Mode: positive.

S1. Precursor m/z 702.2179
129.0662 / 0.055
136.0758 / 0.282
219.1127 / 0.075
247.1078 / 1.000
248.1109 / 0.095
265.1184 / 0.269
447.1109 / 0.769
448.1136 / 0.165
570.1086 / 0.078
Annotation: Low-mass fragments fit 136.0758 C8H10NO+, 129.0662 C5H9N2O2+. Commonly read as 136.0758 (tyrosine immonium), though other structures fit. Energy setting: 15.

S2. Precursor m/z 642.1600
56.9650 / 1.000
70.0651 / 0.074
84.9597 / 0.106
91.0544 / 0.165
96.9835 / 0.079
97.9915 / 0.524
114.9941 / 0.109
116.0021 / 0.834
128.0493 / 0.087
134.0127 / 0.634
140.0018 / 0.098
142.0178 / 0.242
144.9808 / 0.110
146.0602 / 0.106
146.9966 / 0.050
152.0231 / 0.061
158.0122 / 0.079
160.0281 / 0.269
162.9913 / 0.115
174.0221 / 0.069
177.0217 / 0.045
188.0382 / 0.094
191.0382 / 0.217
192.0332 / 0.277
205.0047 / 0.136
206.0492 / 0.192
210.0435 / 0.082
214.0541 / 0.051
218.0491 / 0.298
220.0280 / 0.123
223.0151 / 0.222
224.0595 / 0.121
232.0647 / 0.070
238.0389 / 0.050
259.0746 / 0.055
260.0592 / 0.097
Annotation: Low-mass fragments fit 128.0493 C9H6N+, 91.0544 C7H7+, 70.0651 C4H8N+. Commonly read as 91.0544 (benzyl or tropylium), though other structures fit. Energy setting: 80.

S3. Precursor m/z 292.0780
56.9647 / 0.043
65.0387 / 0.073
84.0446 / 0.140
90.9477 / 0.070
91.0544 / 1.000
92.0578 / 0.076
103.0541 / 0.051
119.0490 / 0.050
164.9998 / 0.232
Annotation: Ion formula probably C15H12F2NO3+. Energy setting: 80.
Peak assignments: 65.0387 C5H5+ | 84.0446 C4H6NO+ | 91.0544 C7H7+ | 103.0541 C8H7+ | 119.0490 C8H7O+
Ranked candidates for C15H11F2NO3 [M+H]+: benzyl N-(2,4-difluoro-3-formylphenyl)carbamate, O=Cc1c(F)ccc(NC(=O)OCc2ccccc2)c1F 20% | not listed 80%

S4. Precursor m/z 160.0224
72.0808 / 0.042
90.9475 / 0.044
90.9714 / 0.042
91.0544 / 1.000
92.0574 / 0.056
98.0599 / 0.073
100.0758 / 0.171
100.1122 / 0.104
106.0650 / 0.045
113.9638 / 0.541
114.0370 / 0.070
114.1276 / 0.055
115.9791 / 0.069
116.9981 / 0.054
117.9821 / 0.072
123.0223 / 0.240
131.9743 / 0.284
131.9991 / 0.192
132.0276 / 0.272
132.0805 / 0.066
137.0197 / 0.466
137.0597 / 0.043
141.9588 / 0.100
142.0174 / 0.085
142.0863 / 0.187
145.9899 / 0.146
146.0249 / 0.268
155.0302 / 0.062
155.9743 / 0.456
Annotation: Mass differences fit CO to 132.0276. Energy setting: 20.

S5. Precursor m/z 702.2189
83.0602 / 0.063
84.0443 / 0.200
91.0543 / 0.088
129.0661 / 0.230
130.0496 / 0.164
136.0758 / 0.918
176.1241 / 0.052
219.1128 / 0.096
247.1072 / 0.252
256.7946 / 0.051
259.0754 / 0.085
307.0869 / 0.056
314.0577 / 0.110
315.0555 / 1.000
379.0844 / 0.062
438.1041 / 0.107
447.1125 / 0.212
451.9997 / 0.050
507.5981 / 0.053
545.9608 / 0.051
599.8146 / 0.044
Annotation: Low-mass fragments fit 136.0758 C8H10NO+, 130.0496 C5H8NO3+, 129.0661 C5H9N2O2+, 91.0543 C7H7+, 84.0443 C4H6NO+, 83.0602 C4H7N2+. Commonly read as 136.0758 (tyrosine immonium), 84.0443 (glutamate or glutamine fragment), though other structures fit. Energy setting: 30.

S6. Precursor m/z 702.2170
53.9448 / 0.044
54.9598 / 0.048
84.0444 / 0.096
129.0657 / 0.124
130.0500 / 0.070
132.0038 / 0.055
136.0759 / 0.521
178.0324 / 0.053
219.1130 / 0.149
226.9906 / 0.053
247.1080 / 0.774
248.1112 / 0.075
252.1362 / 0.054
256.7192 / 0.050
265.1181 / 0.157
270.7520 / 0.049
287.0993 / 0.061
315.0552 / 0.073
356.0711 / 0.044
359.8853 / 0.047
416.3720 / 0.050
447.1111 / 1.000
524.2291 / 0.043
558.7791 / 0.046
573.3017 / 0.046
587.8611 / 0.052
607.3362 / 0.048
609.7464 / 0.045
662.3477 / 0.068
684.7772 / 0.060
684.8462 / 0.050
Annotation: Low-mass fragments fit 136.0759 C8H10NO+, 130.0500 C5H8NO3+, 129.0657 C5H9N2O2+, 84.0444 C4H6NO+. Commonly read as 136.0759 (tyrosine immonium), though other structures fit. Energy setting: 20.

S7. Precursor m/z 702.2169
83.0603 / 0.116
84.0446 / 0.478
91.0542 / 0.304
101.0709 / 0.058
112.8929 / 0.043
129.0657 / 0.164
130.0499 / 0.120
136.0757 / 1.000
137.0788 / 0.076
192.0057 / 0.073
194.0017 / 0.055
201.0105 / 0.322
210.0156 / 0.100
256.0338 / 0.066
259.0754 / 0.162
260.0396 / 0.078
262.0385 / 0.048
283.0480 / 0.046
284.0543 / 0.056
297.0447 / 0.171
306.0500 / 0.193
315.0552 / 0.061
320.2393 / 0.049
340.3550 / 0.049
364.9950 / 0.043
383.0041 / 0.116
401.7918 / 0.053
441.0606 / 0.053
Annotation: Low-mass fragments fit 136.0757 C8H10NO+, 130.0499 C5H8NO3+, 129.0657 C5H9N2O2+, 101.0709 C4H9N2O+, 91.0542 C7H7+, 84.0446 C4H6NO+, 83.0603 C4H7N2+. Commonly read as 136.0757 (tyrosine immonium), 91.0542 (benzyl or tropylium), 84.0446 (glutamate or glutamine fragment), though other structures fit. Energy setting: 50.

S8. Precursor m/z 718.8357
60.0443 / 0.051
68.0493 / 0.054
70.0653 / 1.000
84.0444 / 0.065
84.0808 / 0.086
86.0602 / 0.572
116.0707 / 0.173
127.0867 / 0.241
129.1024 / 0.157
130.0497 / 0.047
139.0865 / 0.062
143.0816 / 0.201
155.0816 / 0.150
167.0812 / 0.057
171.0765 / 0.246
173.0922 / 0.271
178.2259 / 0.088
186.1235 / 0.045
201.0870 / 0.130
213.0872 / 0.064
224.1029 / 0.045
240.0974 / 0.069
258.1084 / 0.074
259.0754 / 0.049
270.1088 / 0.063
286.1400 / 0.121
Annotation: Low-mass fragments fit 173.0922 C7H13N2O3+, 171.0765 C7H11N2O3+, 155.0816 C7H11N2O2+, 143.0816 C6H11N2O2+, 139.0865 C7H11N2O+, 129.1024 C6H13N2O+, 127.0867 C6H11N2O+, 116.0707 C5H10NO2+, 86.0602 C4H8NO+, 84.0808 C5H10N+, 84.0444 C4H6NO+, 70.0653 C4H8N+, 68.0493 C4H6N+, 60.0443 C2H6NO+. Commonly read as 70.0653 (proline immonium), though other structures fit. Energy setting: 60.

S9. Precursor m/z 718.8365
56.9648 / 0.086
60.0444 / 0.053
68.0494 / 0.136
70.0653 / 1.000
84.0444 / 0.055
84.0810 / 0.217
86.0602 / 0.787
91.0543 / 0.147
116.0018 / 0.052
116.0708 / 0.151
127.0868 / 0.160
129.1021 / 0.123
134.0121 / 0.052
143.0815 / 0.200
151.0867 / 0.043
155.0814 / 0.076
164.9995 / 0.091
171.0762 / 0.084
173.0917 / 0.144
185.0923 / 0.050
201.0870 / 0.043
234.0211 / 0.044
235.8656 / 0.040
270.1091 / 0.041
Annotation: Low-mass fragments fit 171.0762 C7H11N2O3+, 155.0814 C7H11N2O2+, 143.0815 C6H11N2O2+, 129.1021 C6H13N2O+, 127.0868 C6H11N2O+, 116.0708 C5H10NO2+, 91.0543 C7H7+, 86.0602 C4H8NO+, 84.0810 C5H10N+, 84.0444 C4H6NO+, 70.0653 C4H8N+, 68.0494 C4H6N+, 60.0444 C2H6NO+. Commonly read as 84.0810 (lysine or pipecolate immonium), 70.0653 (proline immonium), though other structures fit. Energy setting: 80.

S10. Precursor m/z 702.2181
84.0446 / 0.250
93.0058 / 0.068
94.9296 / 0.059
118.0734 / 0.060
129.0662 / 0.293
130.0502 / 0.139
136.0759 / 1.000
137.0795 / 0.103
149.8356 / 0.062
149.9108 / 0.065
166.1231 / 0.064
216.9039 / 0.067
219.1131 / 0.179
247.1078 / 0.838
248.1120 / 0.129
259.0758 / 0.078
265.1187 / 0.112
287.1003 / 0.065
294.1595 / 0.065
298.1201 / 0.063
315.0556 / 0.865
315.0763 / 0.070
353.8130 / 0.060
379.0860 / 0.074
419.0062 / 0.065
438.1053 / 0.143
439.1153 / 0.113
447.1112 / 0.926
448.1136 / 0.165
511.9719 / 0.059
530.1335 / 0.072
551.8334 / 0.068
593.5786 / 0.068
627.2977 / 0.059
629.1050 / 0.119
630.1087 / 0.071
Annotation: Low-mass fragments fit 166.1231 C10H16NO+, 136.0759 C8H10NO+, 130.0502 C5H8NO3+, 129.0662 C5H9N2O2+, 84.0446 C4H6NO+. Commonly read as 136.0759 (tyrosine immonium), 84.0446 (glutamate or glutamine fragment), though other structures fit. Energy setting: 25.

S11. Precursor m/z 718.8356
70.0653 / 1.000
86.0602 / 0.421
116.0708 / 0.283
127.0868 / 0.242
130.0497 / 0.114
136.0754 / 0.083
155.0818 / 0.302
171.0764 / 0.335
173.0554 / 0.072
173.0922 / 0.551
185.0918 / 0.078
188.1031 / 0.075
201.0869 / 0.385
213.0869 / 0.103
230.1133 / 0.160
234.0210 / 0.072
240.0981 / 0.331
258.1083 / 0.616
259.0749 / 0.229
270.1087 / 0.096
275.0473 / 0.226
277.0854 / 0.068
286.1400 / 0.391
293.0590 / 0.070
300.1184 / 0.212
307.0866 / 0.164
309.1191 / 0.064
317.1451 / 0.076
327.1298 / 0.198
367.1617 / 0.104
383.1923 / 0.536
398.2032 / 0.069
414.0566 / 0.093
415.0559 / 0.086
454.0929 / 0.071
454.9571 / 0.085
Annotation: Low-mass fragments fit 173.0922 C7H13N2O3+, 171.0764 C7H11N2O3+, 155.0818 C7H11N2O2+, 130.0497 C5H8NO3+, 127.0868 C6H11N2O+, 116.0708 C5H10NO2+, 86.0602 C4H8NO+, 70.0653 C4H8N+. Commonly read as 70.0653 (proline immonium), though other structures fit. Energy setting: 40.

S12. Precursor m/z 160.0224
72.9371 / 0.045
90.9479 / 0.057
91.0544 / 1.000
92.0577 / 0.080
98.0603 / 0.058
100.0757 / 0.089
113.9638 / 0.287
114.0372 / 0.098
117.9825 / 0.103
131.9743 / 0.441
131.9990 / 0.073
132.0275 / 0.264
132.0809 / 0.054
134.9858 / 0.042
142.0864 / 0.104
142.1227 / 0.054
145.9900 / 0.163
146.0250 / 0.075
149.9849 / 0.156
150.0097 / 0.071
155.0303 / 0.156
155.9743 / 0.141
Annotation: Mass differences fit CO to 132.0275. Energy setting: 25.

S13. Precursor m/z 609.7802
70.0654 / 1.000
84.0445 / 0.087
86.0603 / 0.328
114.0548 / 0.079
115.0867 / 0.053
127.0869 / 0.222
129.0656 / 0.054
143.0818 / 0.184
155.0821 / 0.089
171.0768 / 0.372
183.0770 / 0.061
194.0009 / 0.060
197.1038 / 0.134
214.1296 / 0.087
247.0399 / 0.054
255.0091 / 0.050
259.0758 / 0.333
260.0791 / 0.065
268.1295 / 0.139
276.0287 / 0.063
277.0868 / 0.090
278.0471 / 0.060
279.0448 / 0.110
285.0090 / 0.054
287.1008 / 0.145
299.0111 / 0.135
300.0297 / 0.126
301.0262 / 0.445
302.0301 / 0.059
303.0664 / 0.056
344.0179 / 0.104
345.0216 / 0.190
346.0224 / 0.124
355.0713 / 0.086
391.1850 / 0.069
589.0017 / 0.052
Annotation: Low-mass fragments fit 171.0768 C7H11N2O3+, 155.0821 C7H11N2O2+, 143.0818 C6H11N2O2+, 129.0656 C5H9N2O2+, 127.0869 C6H11N2O+, 115.0867 C5H11N2O+, 114.0548 C5H8NO2+, 86.0603 C4H8NO+, 84.0445 C4H6NO+, 70.0654 C4H8N+. Commonly read as 70.0654 (proline immonium), though other structures fit. Energy setting: 40.

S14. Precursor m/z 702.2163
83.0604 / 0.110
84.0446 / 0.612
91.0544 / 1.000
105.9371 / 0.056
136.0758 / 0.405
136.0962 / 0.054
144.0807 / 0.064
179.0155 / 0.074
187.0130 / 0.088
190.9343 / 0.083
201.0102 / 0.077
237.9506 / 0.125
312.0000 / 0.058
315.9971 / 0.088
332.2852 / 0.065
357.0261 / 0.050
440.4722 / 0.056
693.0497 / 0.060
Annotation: Low-mass fragments fit 144.0807 C10H10N+, 136.0758 C8H10NO+, 91.0544 C7H7+, 84.0446 C4H6NO+, 83.0604 C4H7N2+. Commonly read as 136.0758 (tyrosine immonium), 91.0544 (benzyl or tropylium), 84.0446 (glutamate or glutamine fragment), though other structures fit. Energy setting: 80.

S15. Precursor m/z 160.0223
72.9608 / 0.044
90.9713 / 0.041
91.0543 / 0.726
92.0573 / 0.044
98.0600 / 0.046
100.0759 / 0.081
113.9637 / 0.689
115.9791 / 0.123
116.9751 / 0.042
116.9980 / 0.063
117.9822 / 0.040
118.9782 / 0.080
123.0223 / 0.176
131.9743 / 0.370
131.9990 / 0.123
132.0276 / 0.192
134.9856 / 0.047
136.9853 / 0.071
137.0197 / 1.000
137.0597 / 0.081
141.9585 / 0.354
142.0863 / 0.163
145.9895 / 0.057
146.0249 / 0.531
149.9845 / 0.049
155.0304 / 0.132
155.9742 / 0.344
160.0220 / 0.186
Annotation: Mass differences fit CO to 132.0276. Energy setting: 15.

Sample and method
Species named by the depositors: Homo sapiens
Title: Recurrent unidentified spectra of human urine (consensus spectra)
